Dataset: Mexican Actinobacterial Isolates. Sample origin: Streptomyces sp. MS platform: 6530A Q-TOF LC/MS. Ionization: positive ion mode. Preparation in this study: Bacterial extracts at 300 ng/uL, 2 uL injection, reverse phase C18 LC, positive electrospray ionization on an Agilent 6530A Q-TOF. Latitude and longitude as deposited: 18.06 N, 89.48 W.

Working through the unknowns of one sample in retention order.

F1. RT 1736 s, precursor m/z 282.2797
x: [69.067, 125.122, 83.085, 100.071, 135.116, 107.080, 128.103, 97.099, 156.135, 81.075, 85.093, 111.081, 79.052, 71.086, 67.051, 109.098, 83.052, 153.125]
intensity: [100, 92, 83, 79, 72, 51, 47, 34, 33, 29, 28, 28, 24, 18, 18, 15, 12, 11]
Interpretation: C18H36NO+; most likely C18H35NO as [M+H]+. No structure assigned. Some main peaks are unassigned, so the spectrum may be mixed.

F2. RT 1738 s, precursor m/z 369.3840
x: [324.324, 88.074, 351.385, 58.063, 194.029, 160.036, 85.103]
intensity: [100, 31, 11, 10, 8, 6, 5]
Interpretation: C23H49N2O+; most likely C23H48N2O as [M+H]+. No structure assigned. Estimated probability 0.74.
Assigned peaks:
58.063: C3H8N+
88.074: C4H10NO+
324.324: C21H42NO+ loss of C2H7N
Candidates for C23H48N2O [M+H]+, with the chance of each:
0.45 Stearamidopropyl dimethylamine, CCCCCCCCCCCCCCCCCC(=O)NCCCN(C)C
0.12 N-[3-(dimethylamino)propyl]-16-methylheptadecanamide, CC(C)CCCCCCCCCCCCCCC(=O)NCCCN(C)C
0.04 N-[1-(dimethylamino)propan-2-yl]octadecanamide, CCCCCCCCCCCCCCCCCC(=O)NC(C)CN(C)C
0.39 none of these

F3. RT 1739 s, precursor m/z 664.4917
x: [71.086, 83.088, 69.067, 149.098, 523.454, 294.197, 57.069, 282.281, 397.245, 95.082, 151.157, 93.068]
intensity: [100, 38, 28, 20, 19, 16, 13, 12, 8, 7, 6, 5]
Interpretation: Likely the lipid PE 30:0 (C35H70NO8P, [M+H]+). Estimated probability 0.79.
Assigned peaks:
57.069: C4H9+
71.086: C5H11+
282.281: C18H36NO+
523.454: C29H64O5P+ loss of C6H7NO3

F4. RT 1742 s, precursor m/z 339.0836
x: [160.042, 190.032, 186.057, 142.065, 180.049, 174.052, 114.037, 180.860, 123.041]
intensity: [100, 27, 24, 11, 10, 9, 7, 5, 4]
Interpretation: [M+H]+ of C15H18N2O3S2; probably Pyochelin Methyl Ester, COC(=O)C1CSC(C2CSC(c3ccccc3O)=N2)N1C or a near isomer. A better scan would help confirm this. Estimated probability 0.73.
Assigned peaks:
114.037: C5H8NS+
142.065: C10H8N+ loss of C5H11NO3S2
160.042: C6H10NO2S+ loss of C9H9NOS
186.057: C8H12NO2S+ loss of C7H7NOS
190.032: C10H8NOS+ loss of C5H11NO2S
Candidates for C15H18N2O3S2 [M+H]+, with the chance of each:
0.24 Pyochelin Methyl Ester, COC(=O)C1CSC(C2CSC(c3ccccc3O)=N2)N1C
0.16 Thiazostatin B, CN1C(C2CSC(c3ccccc3O)=N2)SCC1(C)C(=O)O
0.60 none of these

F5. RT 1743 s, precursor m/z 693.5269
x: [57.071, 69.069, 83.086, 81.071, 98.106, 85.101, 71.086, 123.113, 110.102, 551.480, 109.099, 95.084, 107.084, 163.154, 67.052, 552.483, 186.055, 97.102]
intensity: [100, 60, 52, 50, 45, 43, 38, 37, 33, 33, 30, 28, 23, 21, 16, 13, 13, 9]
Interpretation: Tentatively the lipid PE 32:0 (C37H74NO8P, [M+H]+). The selected precursor is its M+1 isotope peak. Estimated probability 0.67.

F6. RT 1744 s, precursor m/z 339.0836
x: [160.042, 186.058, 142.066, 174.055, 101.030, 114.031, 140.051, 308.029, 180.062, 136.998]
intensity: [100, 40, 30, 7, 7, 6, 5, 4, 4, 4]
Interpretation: [M+H]+ of C15H18N2O3S2; a weak lead is Pyochelin Methyl Ester, COC(=O)C1CSC(C2CSC(c3ccccc3O)=N2)N1C or something close to it. A better scan would help confirm this. Estimated probability 0.60.
Assigned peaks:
142.066: C10H8N+ loss of C5H11NO3S2
160.042: C6H10NO2S+ loss of C9H9NOS
174.055: C10H8NO2+ loss of C5H11NOS2
186.058: C8H12NO2S+ loss of C7H7NOS
Candidates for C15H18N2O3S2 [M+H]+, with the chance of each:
0.19 Thiazostatin B, CN1C(C2CSC(c3ccccc3O)=N2)SCC1(C)C(=O)O
0.19 Pyochelin Methyl Ester, COC(=O)C1CSC(C2CSC(c3ccccc3O)=N2)N1C
0.62 none of these

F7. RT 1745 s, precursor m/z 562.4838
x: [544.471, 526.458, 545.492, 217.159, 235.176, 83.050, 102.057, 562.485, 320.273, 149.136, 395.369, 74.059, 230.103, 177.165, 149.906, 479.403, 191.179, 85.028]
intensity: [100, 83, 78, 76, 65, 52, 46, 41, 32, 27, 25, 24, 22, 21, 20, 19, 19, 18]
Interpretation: Ion formula probably C35H64NO4+. Estimated probability 0.71.
Assigned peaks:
74.059: C3H8NO+
83.050: C5H7O+
85.028: C4H5O2+
177.165: C13H21+
191.179: C14H23+
217.159: C15H21O+
526.458: C35H60NO2+ loss of 2 H2O
544.471: C35H62NO3+ loss of H2O
562.485: precursor
Candidates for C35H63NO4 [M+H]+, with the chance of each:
0.14 35-aminobacteriohopane-31,32,33,34-tetrol, CC(CC(O)C(O)C(O)C(O)CN)C1CCC2(C)C1CCC1(C)C2CCC2C3(C)CCCC(C)(C)C3CCC21C
0.86 none of these

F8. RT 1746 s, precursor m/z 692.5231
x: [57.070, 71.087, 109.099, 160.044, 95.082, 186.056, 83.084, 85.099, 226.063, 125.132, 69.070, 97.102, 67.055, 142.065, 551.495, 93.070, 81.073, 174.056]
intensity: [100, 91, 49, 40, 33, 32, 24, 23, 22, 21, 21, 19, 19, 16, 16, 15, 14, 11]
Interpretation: Likely the lipid PE 32:0 (C37H74NO8P, [M+H]+). Estimated probability 0.76.
Assigned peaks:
57.070: C4H9+
67.055: C5H7+
69.070: C5H9+
71.087: C5H11+
83.084: C6H11+
93.070: C7H9+
97.102: C7H13+
125.132: C9H17+
142.065: C10H8N+
174.056: C10H8NO2+
186.056: C11H8NO2+

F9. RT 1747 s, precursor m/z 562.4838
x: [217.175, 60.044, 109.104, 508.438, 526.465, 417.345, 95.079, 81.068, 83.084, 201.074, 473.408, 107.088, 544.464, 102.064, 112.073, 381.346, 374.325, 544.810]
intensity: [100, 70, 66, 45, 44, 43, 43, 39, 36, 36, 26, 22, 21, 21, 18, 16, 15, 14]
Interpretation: Ion formula probably C35H64NO4+. A better scan would help confirm this. Some main peaks are unassigned, so the spectrum may be mixed.

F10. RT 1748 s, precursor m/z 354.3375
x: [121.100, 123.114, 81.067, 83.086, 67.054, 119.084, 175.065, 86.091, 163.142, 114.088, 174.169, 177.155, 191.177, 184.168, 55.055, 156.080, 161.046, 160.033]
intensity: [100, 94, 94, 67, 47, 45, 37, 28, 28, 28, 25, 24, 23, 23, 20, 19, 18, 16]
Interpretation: Ion formula probably C22H44NO2+. Some main peaks are unassigned, so the spectrum may be mixed.

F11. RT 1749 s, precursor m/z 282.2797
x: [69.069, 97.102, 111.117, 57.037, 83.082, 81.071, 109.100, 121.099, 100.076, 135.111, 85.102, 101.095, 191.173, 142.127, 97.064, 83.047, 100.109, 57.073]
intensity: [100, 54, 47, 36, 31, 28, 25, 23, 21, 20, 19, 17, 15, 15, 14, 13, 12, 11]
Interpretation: C18H36NO+; most likely C18H35NO as [M+H]+. No structure assigned. Estimated probability 0.72.
Assigned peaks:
69.069: C5H9+
81.071: C6H9+
85.102: C6H13+ loss of C12H23NO
97.064: C6H9O+ loss of C12H27N
97.102: C7H13+ loss of C11H23NO
100.076: C5H10NO+ loss of C13H26
101.095: C6H13O+ loss of C12H23N
109.100: C8H13+ loss of C10H23NO
111.117: C8H15+ loss of C10H21NO

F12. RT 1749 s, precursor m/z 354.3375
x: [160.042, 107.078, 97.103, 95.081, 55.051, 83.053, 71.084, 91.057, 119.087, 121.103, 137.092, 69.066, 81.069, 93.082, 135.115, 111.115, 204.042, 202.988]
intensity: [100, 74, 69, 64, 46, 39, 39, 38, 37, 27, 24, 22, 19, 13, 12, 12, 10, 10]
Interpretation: Ion formula C22H44NO2+; adduct and structure open. Some main peaks are unassigned, so the spectrum may be mixed.

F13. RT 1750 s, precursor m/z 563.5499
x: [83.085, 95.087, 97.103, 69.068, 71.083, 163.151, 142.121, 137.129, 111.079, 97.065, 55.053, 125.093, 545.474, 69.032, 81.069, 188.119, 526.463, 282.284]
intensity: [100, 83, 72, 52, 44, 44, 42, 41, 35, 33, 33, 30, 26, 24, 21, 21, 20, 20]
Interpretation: Ion formula C36H71N2O2+; adduct and structure open. A better scan would help confirm this. Estimated probability 0.93.
Assigned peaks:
55.053: C4H7+
69.032: C4H5O+
69.068: C5H9+
81.069: C6H9+
83.085: C6H11+
95.087: C7H11+
97.065: C6H9O+
97.103: C7H13+
111.079: C7H11O+
142.121: C8H16NO+

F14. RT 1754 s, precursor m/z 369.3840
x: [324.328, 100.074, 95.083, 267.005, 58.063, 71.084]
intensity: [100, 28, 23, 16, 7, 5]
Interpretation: C23H49N2O+; most likely C23H48N2O as [M+H]+. No structure assigned. Estimated probability 0.75.
Assigned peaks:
58.063: C3H8N+
71.084: C5H11+
100.074: C5H10NO+
324.328: C21H42NO+ loss of C2H7N
Candidates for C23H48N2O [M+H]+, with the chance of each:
0.44 Stearamidopropyl dimethylamine, CCCCCCCCCCCCCCCCCC(=O)NCCCN(C)C
0.09 N-[3-(dimethylamino)propyl]-16-methylheptadecanamide, CC(C)CCCCCCCCCCCCCCC(=O)NCCCN(C)C
0.47 none of these

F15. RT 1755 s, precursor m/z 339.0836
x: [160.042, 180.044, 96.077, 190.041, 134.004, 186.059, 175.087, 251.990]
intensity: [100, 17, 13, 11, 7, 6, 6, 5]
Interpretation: [M+H]+ of C15H18N2O3S2; a weak lead is Pyochelin Methyl Ester, COC(=O)C1CSC(C2CSC(c3ccccc3O)=N2)N1C or something close to it. Estimated probability 0.62.
Assigned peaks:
160.042: C6H10NO2S+ loss of C9H9NOS
175.087: C10H11N2O+ loss of C5H8O2S2
186.059: C8H12NO2S+ loss of C7H7NOS
Candidates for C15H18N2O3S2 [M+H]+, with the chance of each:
0.21 Thiazostatin B, CN1C(C2CSC(c3ccccc3O)=N2)SCC1(C)C(=O)O
0.21 Pyochelin Methyl Ester, COC(=O)C1CSC(C2CSC(c3ccccc3O)=N2)N1C
0.58 none of these

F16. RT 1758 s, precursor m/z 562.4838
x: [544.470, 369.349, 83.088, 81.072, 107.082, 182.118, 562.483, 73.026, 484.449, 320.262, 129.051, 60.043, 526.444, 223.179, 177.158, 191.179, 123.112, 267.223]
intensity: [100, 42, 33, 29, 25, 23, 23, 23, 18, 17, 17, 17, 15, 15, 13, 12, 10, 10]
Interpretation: Ion formula probably C35H64NO4+. Estimated probability 0.60.
Assigned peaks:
60.043: C2H6NO+
182.118: C10H16NO2+
191.179: C14H23+
369.349: C27H45+ loss of C8H19NO4
484.449: C33H58NO+ loss of C2H6O3
544.470: C35H62NO3+ loss of H2O
562.483: precursor
Candidates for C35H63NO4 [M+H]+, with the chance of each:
0.20 35-aminobacteriohopane-31,32,33,34-tetrol, CC(CC(O)C(O)C(O)C(O)CN)C1CCC2(C)C1CCC1(C)C2CCC2C3(C)CCCC(C)(C)C3CCC21C
0.80 none of these

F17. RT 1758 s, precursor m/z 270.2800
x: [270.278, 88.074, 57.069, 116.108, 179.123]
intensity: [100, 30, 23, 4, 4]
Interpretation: [M+H]+ of C17H35NO; a weak lead is 4-tridecylmorpholine, CCCCCCCCCCCCCN1CCOCC1 or something close to it. Estimated probability 0.53.
Assigned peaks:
57.069: C4H9+
88.074: C4H10NO+ loss of C13H26
116.108: C6H14NO+ loss of C11H22
270.278: precursor
Candidates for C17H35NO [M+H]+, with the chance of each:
0.53 4-tridecylmorpholine, CCCCCCCCCCCCCN1CCOCC1
0.13 4-(11-methyldodecyl)morpholine, CC(C)CCCCCCCCCCN1CCOCC1
0.05 Capsi-amide, CC(=O)NCCCCCCCCCCCCC(C)C
0.29 none of these

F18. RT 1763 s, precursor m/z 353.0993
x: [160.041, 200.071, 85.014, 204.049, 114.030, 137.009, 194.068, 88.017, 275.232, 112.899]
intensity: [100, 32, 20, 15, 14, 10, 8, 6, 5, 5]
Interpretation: C16H21N2O3S2+; most likely C16H20N2O3S2 as [M+H]+. No structure assigned. Class: Carboxylic acids and derivatives. Estimated probability 0.79.
Assigned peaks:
137.009: C4H9OS2+
200.071: C12H10NO2+ loss of C4H11NOS2
Candidates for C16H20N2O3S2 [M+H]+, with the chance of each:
0.30 Watasemycin B, CC1SC(c2ccccc2O)=NC1C1SCC(C)(C(=O)O)N1C
0.70 none of these

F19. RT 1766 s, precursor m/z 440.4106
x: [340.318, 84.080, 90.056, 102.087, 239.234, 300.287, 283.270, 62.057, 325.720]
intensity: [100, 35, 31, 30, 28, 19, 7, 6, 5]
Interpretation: Ion formula probably C27H54NO3+. Estimated probability 0.51.
Assigned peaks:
84.080: C5H10N+
90.056: C3H8NO2+
239.234: C16H31O+
300.287: C18H38NO2+ loss of C9H16O
340.318: C21H42NO2+ loss of C6H12O

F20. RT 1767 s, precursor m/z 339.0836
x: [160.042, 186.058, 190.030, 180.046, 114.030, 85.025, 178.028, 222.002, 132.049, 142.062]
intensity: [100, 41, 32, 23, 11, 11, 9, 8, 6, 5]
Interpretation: C15H19N2O3S2+; most likely C15H18N2O3S2 as [M+H]+. No structure assigned. Estimated probability 0.96.
Assigned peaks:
132.049: C5H10NOS+
160.042: C6H10NO2S+ loss of C9H9NOS
186.058: C8H12NO2S+ loss of C7H7NOS
190.030: C10H8NOS+ loss of C5H11NO2S
222.002: C10H8NOS2+ loss of C5H11NO2
Candidates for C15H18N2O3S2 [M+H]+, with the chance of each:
0.30 Pyochelin Methyl Ester, COC(=O)C1CSC(C2CSC(c3ccccc3O)=N2)N1C
0.22 Thiazostatin B, CN1C(C2CSC(c3ccccc3O)=N2)SCC1(C)C(=O)O
0.48 none of these

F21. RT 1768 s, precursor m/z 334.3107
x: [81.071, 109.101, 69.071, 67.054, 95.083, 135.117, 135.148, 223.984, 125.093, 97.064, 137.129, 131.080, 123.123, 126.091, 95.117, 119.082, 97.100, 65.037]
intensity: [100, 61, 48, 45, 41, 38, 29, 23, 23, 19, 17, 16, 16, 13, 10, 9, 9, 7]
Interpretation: Ion formula probably C22H40NO+. Estimated probability 0.89.
Assigned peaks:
65.037: C5H5+
67.054: C5H7+
69.071: C5H9+
81.071: C6H9+
97.064: C6H9O+
97.100: C7H13+
109.101: C8H13+
126.091: C7H12NO+
135.117: C10H15+ loss of C12H25NO

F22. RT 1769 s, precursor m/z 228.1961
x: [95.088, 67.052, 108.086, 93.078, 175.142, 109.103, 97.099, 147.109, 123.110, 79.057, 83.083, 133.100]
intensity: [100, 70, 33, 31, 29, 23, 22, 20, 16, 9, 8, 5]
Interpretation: Ion formula C13H26NO2+; adduct and structure open. Some main peaks are unassigned, so the spectrum may be mixed.

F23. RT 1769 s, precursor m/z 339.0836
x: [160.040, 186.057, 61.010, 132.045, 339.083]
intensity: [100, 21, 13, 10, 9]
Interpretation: [M+H]+ of C15H18N2O3S2; probably Pyochelin Methyl Ester, COC(=O)C1CSC(C2CSC(c3ccccc3O)=N2)N1C or a near isomer. Estimated probability 0.80.
Assigned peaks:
61.010: C2H5S+
132.045: C8H6NO+
160.040: C9H6NO2+ loss of C6H13NOS2
339.083: precursor
Candidates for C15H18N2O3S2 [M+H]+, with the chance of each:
0.14 Pyochelin Methyl Ester, COC(=O)C1CSC(C2CSC(c3ccccc3O)=N2)N1C
0.14 Thiazostatin B, CN1C(C2CSC(c3ccccc3O)=N2)SCC1(C)C(=O)O
0.72 none of these

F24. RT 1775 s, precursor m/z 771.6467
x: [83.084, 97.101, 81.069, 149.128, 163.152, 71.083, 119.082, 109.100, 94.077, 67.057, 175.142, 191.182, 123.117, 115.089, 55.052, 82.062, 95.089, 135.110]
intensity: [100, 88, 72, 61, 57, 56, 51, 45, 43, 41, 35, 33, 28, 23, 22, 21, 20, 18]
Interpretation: Ion formula probably C49H87O6+.

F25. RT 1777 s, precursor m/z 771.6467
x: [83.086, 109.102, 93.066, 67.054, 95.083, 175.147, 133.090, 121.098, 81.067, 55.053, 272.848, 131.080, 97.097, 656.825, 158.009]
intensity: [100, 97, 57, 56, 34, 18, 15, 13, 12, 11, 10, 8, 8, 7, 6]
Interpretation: Ion formula probably C47H88NaO6+.
Assigned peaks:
55.053: C4H7+
67.054: C5H7+
83.086: C6H11+
109.102: C8H13+
